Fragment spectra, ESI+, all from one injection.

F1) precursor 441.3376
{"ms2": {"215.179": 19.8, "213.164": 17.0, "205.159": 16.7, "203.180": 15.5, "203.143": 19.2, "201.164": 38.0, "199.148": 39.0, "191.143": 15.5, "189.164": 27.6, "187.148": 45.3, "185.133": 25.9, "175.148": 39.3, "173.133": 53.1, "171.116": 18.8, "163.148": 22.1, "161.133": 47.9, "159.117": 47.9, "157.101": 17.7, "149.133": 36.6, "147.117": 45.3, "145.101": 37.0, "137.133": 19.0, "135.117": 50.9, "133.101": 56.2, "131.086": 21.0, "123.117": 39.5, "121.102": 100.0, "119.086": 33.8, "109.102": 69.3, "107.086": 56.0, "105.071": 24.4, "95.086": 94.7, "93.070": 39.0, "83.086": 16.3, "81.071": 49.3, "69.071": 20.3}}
Fragments with one fitting formula: 171.116 C13H15+, 157.101 C12H13+, 137.133 C10H17+, 131.086 C10H11+, 119.086 C9H11+, 109.102 C8H13+, 107.086 C8H11+, 105.071 C8H9+, 95.086 C7H11+, 93.070 C7H9+, 83.086 C6H11+, 81.071 C6H9+, 69.071 C5H9+. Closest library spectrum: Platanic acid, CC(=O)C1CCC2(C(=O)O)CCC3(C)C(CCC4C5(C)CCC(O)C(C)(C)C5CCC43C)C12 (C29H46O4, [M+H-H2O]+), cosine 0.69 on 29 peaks; too weak to name it. Retention 5.5 min.

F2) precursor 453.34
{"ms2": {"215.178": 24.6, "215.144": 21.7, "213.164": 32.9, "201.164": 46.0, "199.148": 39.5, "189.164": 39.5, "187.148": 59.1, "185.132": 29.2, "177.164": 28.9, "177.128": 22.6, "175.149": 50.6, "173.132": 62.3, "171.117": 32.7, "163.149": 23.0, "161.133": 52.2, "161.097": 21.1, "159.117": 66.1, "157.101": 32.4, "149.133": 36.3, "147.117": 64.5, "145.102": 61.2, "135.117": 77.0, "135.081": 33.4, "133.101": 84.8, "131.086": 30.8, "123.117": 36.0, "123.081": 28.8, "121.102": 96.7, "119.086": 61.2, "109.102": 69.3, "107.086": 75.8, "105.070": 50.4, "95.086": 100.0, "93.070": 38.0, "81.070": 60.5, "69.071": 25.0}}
Fragments with one fitting formula: 171.117 C13H15+, 157.101 C12H13+, 135.081 C9H11O+, 131.086 C10H11+, 119.086 C9H11+, 109.102 C8H13+, 107.086 C8H11+, 105.070 C8H9+, 95.086 C7H11+, 93.070 C7H9+, 81.070 C6H9+, 69.071 C5H9+. Retention 5.5 min.

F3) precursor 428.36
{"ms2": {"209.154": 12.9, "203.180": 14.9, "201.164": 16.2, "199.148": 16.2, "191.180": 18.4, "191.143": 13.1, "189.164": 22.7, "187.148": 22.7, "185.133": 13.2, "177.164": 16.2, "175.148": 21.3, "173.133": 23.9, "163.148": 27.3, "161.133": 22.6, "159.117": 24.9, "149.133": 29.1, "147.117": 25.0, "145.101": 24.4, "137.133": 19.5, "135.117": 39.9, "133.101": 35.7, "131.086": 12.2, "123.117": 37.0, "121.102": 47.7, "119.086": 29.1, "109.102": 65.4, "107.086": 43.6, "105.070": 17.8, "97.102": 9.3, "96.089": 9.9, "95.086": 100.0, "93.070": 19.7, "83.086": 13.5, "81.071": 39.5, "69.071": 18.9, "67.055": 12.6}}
Fragments with one fitting formula: 137.133 C10H17+, 131.086 C10H11+, 119.086 C9H11+, 109.102 C8H13+, 107.086 C8H11+, 105.070 C8H9+, 97.102 C7H13+, 95.086 C7H11+, 93.070 C7H9+, 83.086 C6H11+, 81.071 C6H9+, 69.071 C5H9+, 67.055 C5H7+. Retention 5.5 min.

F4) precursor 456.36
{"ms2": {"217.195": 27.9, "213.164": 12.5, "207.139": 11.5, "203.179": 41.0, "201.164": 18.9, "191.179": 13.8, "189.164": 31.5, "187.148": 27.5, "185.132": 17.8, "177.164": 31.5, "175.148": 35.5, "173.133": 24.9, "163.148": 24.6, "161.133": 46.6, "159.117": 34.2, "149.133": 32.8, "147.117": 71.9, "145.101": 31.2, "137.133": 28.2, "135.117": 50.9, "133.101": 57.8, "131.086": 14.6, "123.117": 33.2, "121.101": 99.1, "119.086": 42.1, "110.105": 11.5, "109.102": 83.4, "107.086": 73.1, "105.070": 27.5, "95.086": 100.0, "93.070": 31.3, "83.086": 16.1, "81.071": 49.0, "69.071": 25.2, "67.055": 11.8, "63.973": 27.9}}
Fragments with one fitting formula: 137.133 C10H17+, 131.086 C10H11+, 119.086 C9H11+, 109.102 C8H13+, 107.086 C8H11+, 105.070 C8H9+, 95.086 C7H11+, 93.070 C7H9+, 83.086 C6H11+, 81.071 C6H9+, 69.071 C5H9+, 67.055 C5H7+. Retention 5.5 min.

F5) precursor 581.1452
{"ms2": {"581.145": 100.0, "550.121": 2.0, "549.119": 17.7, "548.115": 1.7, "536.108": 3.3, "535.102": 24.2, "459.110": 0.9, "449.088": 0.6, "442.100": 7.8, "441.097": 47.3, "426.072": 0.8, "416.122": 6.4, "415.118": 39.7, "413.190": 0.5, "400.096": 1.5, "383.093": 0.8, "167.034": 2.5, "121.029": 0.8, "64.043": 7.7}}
Unassigned. Retention 5.5 min.

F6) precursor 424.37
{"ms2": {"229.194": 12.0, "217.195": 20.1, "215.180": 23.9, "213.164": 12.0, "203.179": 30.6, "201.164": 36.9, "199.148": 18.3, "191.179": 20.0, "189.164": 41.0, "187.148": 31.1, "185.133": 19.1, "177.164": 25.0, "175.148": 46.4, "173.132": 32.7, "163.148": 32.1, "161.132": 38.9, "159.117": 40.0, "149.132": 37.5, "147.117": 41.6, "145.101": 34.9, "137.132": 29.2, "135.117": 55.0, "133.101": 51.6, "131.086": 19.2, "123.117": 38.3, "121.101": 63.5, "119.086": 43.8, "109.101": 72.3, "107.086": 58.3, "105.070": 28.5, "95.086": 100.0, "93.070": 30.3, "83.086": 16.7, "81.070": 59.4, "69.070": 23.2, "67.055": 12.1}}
Fragments with one fitting formula: 137.132 C10H17+, 131.086 C10H11+, 119.086 C9H11+, 109.101 C8H13+, 107.086 C8H11+, 105.070 C8H9+, 95.086 C7H11+, 93.070 C7H9+, 83.086 C6H11+, 81.070 C6H9+, 69.070 C5H9+, 67.055 C5H7+. Retention 5.5 min.

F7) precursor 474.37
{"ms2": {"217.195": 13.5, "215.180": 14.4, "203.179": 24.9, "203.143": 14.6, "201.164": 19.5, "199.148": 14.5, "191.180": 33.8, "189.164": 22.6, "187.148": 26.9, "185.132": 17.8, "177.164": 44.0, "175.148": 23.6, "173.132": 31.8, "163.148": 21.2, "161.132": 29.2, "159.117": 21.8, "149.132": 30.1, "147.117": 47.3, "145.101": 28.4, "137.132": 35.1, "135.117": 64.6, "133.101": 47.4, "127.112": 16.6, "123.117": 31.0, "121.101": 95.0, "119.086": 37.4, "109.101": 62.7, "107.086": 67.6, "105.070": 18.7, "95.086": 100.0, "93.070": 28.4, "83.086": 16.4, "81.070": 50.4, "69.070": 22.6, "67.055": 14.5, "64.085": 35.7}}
Fragments with one fitting formula: 137.132 C10H17+, 119.086 C9H11+, 109.101 C8H13+, 107.086 C8H11+, 105.070 C8H9+, 95.086 C7H11+, 93.070 C7H9+, 83.086 C6H11+, 81.070 C6H9+, 69.070 C5H9+, 67.055 C5H7+. Retention 5.5 min.

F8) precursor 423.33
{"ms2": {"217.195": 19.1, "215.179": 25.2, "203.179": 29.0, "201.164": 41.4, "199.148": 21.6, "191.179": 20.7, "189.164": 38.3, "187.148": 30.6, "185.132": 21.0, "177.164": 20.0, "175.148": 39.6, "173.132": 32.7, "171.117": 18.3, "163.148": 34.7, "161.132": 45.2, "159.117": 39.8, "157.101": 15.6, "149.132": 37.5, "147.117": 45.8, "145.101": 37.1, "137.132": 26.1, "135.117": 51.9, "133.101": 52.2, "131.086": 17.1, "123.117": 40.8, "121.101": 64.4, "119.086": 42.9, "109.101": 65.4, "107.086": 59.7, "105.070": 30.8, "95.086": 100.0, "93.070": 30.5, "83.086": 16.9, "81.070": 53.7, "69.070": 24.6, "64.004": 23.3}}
Fragments with one fitting formula: 171.117 C13H15+, 157.101 C12H13+, 137.132 C10H17+, 131.086 C10H11+, 119.086 C9H11+, 109.101 C8H13+, 107.086 C8H11+, 105.070 C8H9+, 95.086 C7H11+, 93.070 C7H9+, 83.086 C6H11+, 81.070 C6H9+, 69.070 C5H9+. Retention 5.5 min.

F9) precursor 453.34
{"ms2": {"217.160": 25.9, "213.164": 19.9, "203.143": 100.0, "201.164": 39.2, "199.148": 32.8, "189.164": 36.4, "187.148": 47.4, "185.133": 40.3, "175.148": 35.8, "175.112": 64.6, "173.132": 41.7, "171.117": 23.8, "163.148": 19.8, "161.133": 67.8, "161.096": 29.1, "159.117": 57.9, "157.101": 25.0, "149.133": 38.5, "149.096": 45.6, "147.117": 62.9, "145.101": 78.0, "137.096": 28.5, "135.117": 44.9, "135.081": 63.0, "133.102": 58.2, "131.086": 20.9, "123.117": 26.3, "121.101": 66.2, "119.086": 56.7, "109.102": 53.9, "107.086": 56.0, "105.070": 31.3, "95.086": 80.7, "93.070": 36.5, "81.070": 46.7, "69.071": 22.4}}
Fragments with one fitting formula: 171.117 C13H15+, 157.101 C12H13+, 131.086 C10H11+, 119.086 C9H11+, 109.102 C8H13+, 107.086 C8H11+, 105.070 C8H9+, 95.086 C7H11+, 93.070 C7H9+, 81.070 C6H9+, 69.071 C5H9+. Retention 5.5 min.

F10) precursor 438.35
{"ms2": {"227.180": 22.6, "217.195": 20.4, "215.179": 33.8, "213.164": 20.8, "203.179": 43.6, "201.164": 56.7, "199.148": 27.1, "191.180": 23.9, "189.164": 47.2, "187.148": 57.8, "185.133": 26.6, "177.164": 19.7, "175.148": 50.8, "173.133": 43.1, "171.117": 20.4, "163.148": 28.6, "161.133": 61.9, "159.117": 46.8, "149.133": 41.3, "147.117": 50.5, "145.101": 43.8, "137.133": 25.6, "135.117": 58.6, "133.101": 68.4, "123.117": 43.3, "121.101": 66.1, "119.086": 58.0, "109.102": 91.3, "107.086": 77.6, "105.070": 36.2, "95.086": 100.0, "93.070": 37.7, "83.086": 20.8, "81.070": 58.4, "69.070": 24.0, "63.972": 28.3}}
Fragments with one fitting formula: 171.117 C13H15+, 137.133 C10H17+, 119.086 C9H11+, 109.102 C8H13+, 107.086 C8H11+, 105.070 C8H9+, 95.086 C7H11+, 93.070 C7H9+, 83.086 C6H11+, 81.070 C6H9+, 69.070 C5H9+. Retention 5.5 min.

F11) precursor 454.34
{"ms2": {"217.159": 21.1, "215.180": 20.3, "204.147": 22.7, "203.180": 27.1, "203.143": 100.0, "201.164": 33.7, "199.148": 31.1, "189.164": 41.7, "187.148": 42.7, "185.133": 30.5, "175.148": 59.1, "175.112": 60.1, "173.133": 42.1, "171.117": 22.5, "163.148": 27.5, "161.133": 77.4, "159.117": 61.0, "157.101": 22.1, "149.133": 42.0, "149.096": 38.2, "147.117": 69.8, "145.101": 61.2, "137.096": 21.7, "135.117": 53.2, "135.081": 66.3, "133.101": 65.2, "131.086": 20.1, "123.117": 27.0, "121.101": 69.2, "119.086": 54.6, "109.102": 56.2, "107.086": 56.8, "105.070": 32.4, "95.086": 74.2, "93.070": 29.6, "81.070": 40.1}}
Composition C30H45O3+; not identified further. Likely class: Prenol lipids. What was isolated is the M+1 isotope of that ion. Retention 5.5 min.

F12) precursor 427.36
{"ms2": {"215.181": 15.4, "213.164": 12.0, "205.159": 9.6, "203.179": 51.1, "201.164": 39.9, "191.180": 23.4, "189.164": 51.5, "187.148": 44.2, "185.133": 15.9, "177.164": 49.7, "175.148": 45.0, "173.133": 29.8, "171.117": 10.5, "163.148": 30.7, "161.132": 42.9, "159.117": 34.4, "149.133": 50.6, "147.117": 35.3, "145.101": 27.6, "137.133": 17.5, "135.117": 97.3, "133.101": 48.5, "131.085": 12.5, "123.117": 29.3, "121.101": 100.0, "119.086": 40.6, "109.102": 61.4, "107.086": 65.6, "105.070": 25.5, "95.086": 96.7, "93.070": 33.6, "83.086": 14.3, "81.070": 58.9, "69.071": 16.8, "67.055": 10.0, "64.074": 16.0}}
Fragments with one fitting formula: 171.117 C13H15+, 137.133 C10H17+, 131.085 C10H11+, 119.086 C9H11+, 109.102 C8H13+, 107.086 C8H11+, 105.070 C8H9+, 95.086 C7H11+, 93.070 C7H9+, 83.086 C6H11+, 81.070 C6H9+, 69.071 C5H9+, 67.055 C5H7+. Retention 5.5 min.

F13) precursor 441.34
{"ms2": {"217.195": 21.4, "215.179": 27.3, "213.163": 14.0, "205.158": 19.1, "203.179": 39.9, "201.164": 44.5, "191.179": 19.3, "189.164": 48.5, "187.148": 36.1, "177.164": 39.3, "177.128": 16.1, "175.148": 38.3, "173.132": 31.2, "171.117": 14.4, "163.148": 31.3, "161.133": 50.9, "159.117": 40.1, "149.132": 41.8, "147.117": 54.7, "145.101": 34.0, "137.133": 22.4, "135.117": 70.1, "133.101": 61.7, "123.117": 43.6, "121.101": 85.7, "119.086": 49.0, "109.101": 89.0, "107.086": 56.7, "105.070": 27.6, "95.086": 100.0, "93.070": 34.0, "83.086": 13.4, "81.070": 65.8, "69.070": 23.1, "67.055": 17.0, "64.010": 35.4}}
Fragments with one fitting formula: 171.117 C13H15+, 137.133 C10H17+, 119.086 C9H11+, 109.101 C8H13+, 107.086 C8H11+, 105.070 C8H9+, 95.086 C7H11+, 93.070 C7H9+, 83.086 C6H11+, 81.070 C6H9+, 69.070 C5H9+, 67.055 C5H7+. Retention 5.6 min.

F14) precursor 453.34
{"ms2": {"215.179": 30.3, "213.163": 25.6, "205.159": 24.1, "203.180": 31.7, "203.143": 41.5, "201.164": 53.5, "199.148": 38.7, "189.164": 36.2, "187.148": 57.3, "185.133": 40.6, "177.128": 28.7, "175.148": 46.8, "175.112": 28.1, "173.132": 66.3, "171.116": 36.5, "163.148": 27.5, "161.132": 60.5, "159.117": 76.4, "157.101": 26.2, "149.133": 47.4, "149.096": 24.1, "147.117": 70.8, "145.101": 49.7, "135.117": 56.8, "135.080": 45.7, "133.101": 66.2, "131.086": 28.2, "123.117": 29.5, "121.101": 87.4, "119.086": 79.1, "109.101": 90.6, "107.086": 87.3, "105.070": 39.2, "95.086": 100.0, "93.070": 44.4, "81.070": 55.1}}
Fragments with one fitting formula: 171.116 C13H15+, 157.101 C12H13+, 131.086 C10H11+, 119.086 C9H11+, 109.101 C8H13+, 107.086 C8H11+, 105.070 C8H9+, 95.086 C7H11+, 93.070 C7H9+, 81.070 C6H9+. Retention 5.6 min.

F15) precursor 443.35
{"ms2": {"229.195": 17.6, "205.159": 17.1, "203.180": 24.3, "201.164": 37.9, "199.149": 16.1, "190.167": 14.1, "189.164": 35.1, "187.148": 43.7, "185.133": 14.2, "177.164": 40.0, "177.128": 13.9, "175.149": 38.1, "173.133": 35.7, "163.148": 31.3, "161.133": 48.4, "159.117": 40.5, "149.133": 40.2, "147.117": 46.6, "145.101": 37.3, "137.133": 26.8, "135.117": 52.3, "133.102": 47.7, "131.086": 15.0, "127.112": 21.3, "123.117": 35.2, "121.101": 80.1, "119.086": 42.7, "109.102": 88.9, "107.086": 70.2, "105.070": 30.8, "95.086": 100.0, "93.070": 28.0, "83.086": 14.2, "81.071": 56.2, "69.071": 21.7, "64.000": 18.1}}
Fragments with one fitting formula: 137.133 C10H17+, 131.086 C10H11+, 119.086 C9H11+, 109.102 C8H13+, 107.086 C8H11+, 105.070 C8H9+, 95.086 C7H11+, 93.070 C7H9+, 83.086 C6H11+, 81.071 C6H9+, 69.071 C5H9+. Retention 5.6 min.

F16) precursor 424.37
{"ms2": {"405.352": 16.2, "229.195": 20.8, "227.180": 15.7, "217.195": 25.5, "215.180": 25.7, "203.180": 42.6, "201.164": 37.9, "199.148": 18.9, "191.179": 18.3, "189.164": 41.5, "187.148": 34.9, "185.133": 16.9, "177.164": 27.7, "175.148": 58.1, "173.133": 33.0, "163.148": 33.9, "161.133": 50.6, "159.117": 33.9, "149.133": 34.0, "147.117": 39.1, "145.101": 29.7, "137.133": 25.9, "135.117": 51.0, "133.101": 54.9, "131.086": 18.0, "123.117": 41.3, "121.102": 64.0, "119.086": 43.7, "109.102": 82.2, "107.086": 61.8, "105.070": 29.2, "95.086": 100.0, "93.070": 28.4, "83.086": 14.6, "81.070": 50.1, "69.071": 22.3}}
Fragments with one fitting formula: 137.133 C10H17+, 131.086 C10H11+, 119.086 C9H11+, 109.102 C8H13+, 107.086 C8H11+, 105.070 C8H9+, 95.086 C7H11+, 93.070 C7H9+, 83.086 C6H11+, 81.070 C6H9+, 69.071 C5H9+. Retention 5.6 min.

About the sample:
Source: Euphorbiaceae
MS platform: Q-Exactive Plus
Preparation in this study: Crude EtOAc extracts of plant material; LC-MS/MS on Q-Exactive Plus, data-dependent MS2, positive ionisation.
Extract: ethyl acetate
Setting: New Caledonia
Method: Q-Exactive Plus, ddMS2, positive mode
Material: plant crude extract
Data set: New Caledonian Euphorbiaceae part2
